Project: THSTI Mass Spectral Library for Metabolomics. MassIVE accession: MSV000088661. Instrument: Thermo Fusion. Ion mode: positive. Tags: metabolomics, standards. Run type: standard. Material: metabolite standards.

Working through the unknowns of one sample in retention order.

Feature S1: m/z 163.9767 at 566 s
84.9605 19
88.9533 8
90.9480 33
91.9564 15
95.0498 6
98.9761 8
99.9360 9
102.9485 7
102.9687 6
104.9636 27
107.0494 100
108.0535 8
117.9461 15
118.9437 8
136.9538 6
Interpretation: Reads as inorganic or metal-containing ion. Estimated probability 0.80.

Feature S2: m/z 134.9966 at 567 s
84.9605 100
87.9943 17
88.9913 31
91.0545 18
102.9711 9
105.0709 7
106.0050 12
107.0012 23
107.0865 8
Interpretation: Likely calcium adduct ion: CaC2H7O4+. Estimated probability 0.92.

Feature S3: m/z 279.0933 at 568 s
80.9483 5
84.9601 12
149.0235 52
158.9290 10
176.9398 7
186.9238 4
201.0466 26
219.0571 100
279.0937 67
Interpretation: The ion is C18H16OP+. Much of the strong signal is not assigned to this ion.

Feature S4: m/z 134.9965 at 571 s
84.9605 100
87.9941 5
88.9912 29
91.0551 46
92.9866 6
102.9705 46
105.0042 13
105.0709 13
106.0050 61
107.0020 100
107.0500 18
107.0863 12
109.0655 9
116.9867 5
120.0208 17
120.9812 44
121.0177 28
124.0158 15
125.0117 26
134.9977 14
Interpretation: Likely calcium adduct ion: CaC2H7O4+. Estimated probability 0.91.

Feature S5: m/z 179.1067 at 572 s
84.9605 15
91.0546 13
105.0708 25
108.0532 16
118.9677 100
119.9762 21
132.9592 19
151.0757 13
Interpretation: C11H15O2+; most likely C11H14O2 as [M+H]+. No structure assigned. Much of the strong signal is not assigned to this ion.

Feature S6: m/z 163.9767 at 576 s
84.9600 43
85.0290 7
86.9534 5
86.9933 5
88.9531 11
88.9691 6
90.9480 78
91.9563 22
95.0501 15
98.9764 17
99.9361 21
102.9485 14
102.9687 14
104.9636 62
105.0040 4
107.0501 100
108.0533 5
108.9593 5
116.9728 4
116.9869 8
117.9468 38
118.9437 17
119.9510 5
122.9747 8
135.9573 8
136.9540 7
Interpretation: Reads as inorganic or metal-containing ion. Estimated probability 0.80.

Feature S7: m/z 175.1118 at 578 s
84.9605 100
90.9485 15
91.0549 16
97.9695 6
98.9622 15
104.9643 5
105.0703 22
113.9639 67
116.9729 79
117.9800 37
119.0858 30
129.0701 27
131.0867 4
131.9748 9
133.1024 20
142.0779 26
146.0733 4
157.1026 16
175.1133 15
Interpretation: Tentative composition C12H15O+. Much of the strong signal is not assigned to this ion.

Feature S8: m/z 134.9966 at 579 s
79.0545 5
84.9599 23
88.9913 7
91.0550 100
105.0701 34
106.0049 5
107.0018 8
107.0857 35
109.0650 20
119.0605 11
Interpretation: Likely calcium adduct ion: CaC2H7O4+. A better scan would help confirm this. Estimated probability 0.91.
